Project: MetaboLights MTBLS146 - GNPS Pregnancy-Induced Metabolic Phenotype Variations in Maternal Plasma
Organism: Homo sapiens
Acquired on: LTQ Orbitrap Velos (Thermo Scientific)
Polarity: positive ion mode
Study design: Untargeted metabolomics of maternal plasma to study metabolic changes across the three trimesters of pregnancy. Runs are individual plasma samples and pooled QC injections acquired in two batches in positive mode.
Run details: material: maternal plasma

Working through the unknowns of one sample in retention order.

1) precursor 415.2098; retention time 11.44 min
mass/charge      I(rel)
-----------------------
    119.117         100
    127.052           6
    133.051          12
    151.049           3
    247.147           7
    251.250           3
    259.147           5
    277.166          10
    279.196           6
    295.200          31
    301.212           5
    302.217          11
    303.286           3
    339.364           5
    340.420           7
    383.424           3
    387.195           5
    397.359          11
Ion formula probably C24H31O6+. A better scan would help confirm this. Much of the strong signal is not assigned to this ion.

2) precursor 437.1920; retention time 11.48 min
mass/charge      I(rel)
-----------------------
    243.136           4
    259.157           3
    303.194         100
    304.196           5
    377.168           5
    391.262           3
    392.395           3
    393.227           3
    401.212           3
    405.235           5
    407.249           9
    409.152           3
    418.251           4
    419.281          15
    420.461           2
Ion formula probably C24H30NaO6+. This ion alone may not settle the call.

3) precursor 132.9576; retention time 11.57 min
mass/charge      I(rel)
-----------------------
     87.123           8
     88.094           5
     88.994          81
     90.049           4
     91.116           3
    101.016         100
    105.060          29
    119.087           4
Likely inorganic or metal-containing ion. A better scan would help confirm this.

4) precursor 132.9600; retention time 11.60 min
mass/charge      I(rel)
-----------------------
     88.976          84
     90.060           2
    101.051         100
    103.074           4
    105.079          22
Likely inorganic or metal-containing ion. A better scan would help confirm this.

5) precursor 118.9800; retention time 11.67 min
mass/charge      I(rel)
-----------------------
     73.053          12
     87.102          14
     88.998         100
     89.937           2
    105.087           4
Likely inorganic or metal-containing ion. A better scan would help confirm this.

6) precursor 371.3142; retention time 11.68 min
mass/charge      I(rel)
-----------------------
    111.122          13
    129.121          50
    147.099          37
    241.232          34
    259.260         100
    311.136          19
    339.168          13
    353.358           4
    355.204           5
Ion formula probably C22H43O4+. A better scan would help confirm this. Much of the strong signal is not assigned to this ion.

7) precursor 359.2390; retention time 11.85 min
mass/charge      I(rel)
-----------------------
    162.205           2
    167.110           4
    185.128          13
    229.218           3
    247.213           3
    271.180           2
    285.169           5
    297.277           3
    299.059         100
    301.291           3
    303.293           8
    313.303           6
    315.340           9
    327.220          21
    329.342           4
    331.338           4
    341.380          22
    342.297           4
Likely siloxane background ion. A better scan would help confirm this.

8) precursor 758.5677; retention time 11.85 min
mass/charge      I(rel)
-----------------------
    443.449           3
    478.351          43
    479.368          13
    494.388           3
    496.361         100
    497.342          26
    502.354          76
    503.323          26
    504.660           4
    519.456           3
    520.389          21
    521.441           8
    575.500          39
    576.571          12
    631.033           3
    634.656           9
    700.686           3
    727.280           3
Ion formula probably C42H81NO8P+. A better scan would help confirm this.
Peak formulas, by exact mass: 576.571: C38H74NO2+ (loss of C4H7O6P); 502.354: C23H53NO8P+; 497.342: C28H50O5P+; 479.368: C29H52O3P+; 478.351: C28H48NO5+

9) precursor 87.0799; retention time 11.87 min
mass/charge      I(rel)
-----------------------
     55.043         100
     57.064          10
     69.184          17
Composition C5H11O+; not identified further. A better scan would help confirm this. Much of the strong signal is not assigned to this ion.

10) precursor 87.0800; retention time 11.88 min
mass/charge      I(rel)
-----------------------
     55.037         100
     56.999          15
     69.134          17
Composition C5H11O+; not identified further. A better scan would help confirm this. Much of the strong signal is not assigned to this ion.

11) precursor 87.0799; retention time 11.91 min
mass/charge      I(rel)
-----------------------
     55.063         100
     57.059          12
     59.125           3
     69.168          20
Ion formula probably C5H11O+. A better scan would help confirm this. Much of the strong signal is not assigned to this ion.

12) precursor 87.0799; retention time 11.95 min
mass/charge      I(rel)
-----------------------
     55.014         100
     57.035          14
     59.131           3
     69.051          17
Ion formula probably C5H11O+. Much of the strong signal is not assigned to this ion.

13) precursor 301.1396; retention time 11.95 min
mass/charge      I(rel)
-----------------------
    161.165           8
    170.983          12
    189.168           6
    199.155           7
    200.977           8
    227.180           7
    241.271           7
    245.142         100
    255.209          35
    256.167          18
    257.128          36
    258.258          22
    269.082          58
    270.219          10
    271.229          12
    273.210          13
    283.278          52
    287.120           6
Composition C16H22NaO4+; not identified further. This ion alone may not settle the call. Much of the strong signal is not assigned to this ion.

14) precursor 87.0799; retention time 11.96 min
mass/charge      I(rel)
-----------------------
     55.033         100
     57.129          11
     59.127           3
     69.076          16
Ion formula probably C5H11O+. A better scan would help confirm this. Much of the strong signal is not assigned to this ion.

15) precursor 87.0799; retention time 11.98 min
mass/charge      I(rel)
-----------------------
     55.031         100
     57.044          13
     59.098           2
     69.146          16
Ion formula probably C5H11O+. A better scan would help confirm this. Much of the strong signal is not assigned to this ion.
